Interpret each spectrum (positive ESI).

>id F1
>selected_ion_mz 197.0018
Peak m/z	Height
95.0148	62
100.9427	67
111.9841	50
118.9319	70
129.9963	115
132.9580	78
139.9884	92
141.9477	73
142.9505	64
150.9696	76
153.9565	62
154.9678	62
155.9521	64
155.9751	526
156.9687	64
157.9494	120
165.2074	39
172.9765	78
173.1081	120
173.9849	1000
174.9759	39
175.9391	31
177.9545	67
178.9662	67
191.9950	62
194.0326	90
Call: Likely inorganic or metal-containing ion. Confidence 0.80. Observed at 546 s.

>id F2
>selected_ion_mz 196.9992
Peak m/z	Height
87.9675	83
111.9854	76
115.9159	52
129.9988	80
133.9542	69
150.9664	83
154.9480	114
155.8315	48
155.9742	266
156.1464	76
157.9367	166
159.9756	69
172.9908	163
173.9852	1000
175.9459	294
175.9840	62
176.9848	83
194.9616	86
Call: Likely inorganic or metal-containing ion. A better scan would help confirm this. Confidence 0.75. Observed at 549 s.

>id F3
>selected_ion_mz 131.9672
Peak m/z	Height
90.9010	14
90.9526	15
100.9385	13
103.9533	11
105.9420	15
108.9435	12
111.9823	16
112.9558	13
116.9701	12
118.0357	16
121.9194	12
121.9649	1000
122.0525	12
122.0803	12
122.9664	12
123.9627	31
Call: Likely inorganic or metal-containing ion. Confidence 0.80. Observed at 553 s.

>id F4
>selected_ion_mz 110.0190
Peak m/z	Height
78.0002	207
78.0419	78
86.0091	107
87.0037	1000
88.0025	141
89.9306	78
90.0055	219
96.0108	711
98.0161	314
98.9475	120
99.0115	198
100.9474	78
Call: Reads as magnesium adduct ion (MgC2H7O2Na+). Confidence 0.81. Observed at 581 s.

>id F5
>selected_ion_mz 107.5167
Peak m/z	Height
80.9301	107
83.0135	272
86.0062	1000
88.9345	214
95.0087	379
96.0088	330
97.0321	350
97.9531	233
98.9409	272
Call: No annotation. Observed at 888 s.

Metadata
Organism: Citrus sinensis
Instrument: maXis 4G
Preparation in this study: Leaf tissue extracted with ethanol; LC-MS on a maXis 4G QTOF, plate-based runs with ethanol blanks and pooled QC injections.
Material: leaf
Extract: ethanol
Strain: Valencia orange
Data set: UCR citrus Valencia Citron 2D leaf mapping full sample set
